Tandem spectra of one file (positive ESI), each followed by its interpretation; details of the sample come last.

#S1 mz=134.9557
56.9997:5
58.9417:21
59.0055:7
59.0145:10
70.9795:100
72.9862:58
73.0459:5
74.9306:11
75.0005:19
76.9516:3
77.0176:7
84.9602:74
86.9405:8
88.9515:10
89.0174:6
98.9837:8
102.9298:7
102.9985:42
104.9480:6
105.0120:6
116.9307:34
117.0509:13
Likely inorganic or metal-containing ion. Elutes at 1103 s.

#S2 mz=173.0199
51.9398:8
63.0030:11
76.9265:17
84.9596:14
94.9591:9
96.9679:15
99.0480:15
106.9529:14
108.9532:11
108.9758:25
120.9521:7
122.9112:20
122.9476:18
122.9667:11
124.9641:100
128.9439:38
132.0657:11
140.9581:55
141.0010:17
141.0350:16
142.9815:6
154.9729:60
Likely inorganic or metal-containing ion. Elutes at 1103 s.

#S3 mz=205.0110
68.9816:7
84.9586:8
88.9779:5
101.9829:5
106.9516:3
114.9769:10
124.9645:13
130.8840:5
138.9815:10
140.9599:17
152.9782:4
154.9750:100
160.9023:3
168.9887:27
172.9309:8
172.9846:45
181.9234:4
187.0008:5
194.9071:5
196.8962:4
Likely inorganic or metal-containing ion. Elutes at 1104 s.

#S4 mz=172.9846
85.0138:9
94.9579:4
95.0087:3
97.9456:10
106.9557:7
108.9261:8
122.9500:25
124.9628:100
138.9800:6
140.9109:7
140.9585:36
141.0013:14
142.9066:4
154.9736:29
Likely inorganic or metal-containing ion. Elutes at 1105 s.

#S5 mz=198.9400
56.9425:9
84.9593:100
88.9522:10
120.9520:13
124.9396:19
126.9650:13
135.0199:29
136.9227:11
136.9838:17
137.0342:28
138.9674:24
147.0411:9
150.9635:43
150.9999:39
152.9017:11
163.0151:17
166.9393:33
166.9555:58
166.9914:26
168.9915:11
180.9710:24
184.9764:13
Likely inorganic or metal-containing ion. Elutes at 1106 s.

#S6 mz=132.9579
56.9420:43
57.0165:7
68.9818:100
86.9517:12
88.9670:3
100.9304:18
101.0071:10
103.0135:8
Likely inorganic or metal-containing ion. Elutes at 1107 s.

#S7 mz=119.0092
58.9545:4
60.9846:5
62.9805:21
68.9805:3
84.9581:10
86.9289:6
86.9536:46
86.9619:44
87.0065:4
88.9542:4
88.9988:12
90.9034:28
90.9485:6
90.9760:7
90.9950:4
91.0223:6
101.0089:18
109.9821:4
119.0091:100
Likely inorganic or metal-containing ion. Elutes at 1107 s.

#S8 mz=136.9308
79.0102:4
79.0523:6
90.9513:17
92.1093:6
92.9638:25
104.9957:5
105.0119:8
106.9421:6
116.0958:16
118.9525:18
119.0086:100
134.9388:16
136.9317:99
Likely inorganic or metal-containing ion. Elutes at 1109 s.

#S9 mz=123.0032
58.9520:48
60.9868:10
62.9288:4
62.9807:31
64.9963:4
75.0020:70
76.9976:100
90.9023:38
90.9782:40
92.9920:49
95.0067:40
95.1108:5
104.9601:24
Mass differences fit CH2O to 92.9920, CH2O2 to 76.9976. Elutes at 1109 s.

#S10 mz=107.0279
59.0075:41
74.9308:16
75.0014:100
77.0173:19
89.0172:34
Mass differences fit H2O to 89.0172, CH2O to 77.0173, CH4O to 75.0014. Elutes at 1111 s.

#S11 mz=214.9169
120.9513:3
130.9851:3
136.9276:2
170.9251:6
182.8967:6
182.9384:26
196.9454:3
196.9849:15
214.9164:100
Likely inorganic or metal-containing ion. Elutes at 1111 s.

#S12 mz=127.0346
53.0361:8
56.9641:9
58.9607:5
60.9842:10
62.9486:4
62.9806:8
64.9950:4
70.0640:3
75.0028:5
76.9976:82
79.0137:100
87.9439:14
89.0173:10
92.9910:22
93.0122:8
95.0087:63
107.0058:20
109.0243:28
Likely magnesium adduct ion: MgC3H7N2O2+. Elutes at 1116 s.

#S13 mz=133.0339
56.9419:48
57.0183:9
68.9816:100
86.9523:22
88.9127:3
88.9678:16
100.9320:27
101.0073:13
Likely magnesium adduct ion: MgC3H9O4+. Elutes at 1117 s.

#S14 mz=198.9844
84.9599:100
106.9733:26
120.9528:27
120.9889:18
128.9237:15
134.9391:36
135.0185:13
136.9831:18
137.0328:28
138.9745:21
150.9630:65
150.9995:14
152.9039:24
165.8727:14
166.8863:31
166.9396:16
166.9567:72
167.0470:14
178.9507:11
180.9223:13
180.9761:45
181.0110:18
Likely inorganic or metal-containing ion. Elutes at 1118 s.

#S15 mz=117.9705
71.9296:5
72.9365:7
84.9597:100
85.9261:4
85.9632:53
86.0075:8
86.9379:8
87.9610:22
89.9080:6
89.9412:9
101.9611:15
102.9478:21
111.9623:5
Likely inorganic or metal-containing ion. Elutes at 1119 s.

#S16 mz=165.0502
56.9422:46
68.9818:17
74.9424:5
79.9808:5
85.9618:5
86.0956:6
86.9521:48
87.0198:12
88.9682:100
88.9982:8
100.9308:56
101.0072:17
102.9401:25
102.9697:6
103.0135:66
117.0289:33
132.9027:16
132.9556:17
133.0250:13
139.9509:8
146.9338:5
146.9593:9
Mass differences fit CH4O to 133.0250. Elutes at 1121 s.

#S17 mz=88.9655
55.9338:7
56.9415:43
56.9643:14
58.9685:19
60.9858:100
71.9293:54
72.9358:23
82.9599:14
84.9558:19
Likely inorganic or metal-containing ion. Elutes at 1122 s.

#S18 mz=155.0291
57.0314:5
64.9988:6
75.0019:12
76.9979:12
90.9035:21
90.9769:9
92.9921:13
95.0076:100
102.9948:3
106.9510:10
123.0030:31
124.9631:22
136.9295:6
Mass differences fit CH4O to 123.0030, C2H4O2 to 95.0076. Elutes at 1122 s.

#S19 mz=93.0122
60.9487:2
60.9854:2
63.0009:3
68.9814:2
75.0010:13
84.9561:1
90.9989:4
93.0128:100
Mass differences fit H2O to 75.0010, CH2O to 63.0009, CH4O to 60.9854. Elutes at 1123 s.

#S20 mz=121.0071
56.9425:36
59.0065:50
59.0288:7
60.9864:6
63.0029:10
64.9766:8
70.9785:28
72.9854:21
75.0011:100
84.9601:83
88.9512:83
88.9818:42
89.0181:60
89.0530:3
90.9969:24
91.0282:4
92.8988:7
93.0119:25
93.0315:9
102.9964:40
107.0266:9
Likely inorganic or metal-containing ion. A better scan would help confirm this. Elutes at 1123 s.

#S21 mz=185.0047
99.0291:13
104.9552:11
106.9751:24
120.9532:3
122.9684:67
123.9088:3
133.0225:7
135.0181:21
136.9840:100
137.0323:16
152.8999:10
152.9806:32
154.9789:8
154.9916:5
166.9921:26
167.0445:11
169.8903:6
Likely inorganic or metal-containing ion. Elutes at 1123 s.

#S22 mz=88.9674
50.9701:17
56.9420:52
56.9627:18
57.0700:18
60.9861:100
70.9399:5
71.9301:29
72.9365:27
Likely inorganic or metal-containing ion. Elutes at 1124 s.

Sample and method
Source: Mus musculus
Acquired on: 6545 Q-TOF LC/MS
Study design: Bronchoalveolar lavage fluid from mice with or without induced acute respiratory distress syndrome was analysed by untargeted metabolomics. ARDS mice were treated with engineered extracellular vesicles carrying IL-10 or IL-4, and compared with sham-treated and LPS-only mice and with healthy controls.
Latitude and longitude as deposited: 40.00 N, 83.02 W
Material: bronchoalveolar lavage fluid
Health: ARDS (acute respiratory distress syndrome)
Extract: chloroform-methanol-water (1:3:1)
Treatment: IL-4 engineered extracellular vesicles
Data set: Untargeted metabolomics of mice BALF (treatment of ARDS with EVs)
Accession: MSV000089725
